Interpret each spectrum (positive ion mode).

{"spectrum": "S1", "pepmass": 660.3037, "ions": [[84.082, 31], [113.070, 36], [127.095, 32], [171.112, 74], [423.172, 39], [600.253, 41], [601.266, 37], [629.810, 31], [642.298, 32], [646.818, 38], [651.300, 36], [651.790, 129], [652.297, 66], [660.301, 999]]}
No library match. Formula: undetermined. By mass alone: 84.082 C5H10N+. Possible markers: 84.082 (lysine or pipecolate immonium). tR 119 s.

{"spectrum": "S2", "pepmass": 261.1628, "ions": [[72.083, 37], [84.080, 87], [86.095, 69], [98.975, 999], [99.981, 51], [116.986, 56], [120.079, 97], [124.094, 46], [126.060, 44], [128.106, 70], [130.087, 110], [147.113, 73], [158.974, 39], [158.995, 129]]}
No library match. Formula: undetermined. By mass alone: 130.087 C6H12NO2+, 86.095 C5H12N+, 84.080 C5H10N+. tR 149 s.

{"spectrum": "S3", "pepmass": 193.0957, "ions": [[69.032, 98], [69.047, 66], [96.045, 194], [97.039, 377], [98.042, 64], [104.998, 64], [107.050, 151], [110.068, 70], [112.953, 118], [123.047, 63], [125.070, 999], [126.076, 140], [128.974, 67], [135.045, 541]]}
Ion C10H13N2O2+, likely [M+H]+ of C10H12N2O2; structure open. A better scan would help confirm this. Confidence 0.74. tR 156 s.
Annotated peaks: m/z 125.070 C6H9N2O+ loss of C4H4O; m/z 97.039 C4H5N2O+ loss of C6H8O; m/z 96.045 C5H6NO+ loss of C5H7NO; m/z 69.032 C4H5O+

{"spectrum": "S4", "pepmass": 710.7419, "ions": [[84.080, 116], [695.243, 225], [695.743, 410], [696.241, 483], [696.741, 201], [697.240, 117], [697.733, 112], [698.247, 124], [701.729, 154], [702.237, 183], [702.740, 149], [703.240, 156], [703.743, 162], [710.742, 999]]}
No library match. Formula: undetermined. By mass alone: 84.080 C5H10N+. Possible markers: 84.080 (lysine or pipecolate immonium). tR 186 s.

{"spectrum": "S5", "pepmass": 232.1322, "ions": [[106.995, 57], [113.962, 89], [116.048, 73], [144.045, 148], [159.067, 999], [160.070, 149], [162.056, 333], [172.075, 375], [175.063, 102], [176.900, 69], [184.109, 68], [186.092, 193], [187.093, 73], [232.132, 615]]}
Ion C14H18NO2+, likely [M+H]+ of C14H17NO2; structure open. A better scan would help confirm this. Confidence 0.77. tR 273 s.
Annotated peaks: m/z 232.132 C14H18NO2+ precursor; m/z 172.075 C11H10NO+ loss of C3H8O; m/z 144.045 C9H6NO+ loss of C5H12O; m/z 116.048 C8H6N+

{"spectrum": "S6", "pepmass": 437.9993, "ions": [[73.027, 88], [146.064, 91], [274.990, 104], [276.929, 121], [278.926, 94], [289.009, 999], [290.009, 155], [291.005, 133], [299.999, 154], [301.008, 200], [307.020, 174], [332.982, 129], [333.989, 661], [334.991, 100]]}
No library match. Formula: undetermined. By mass alone: 73.027 C3H5O2+. tR 415 s.

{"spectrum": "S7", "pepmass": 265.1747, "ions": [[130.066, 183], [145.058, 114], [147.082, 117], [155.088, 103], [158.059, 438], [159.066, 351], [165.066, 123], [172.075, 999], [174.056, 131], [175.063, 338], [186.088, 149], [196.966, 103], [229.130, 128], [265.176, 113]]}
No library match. Formula: undetermined. tR 473 s.

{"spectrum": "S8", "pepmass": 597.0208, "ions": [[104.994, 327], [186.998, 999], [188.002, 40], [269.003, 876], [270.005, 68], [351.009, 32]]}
Reads as salt cluster ion (C14H21O14Na8+). Confidence 0.94. tR 765 s.

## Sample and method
Source: Pseudomonas aeruginosa
MS platform: impact
Study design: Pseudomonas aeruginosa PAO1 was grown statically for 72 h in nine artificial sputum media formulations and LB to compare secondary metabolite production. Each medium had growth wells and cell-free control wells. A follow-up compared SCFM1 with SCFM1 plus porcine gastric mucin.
This injection: strain: PAO1; time: 72 h; setting: static 24-well plate, 37 C; medium: SCFM1 artificial sputum medium; porcine gastric mucin: none
Data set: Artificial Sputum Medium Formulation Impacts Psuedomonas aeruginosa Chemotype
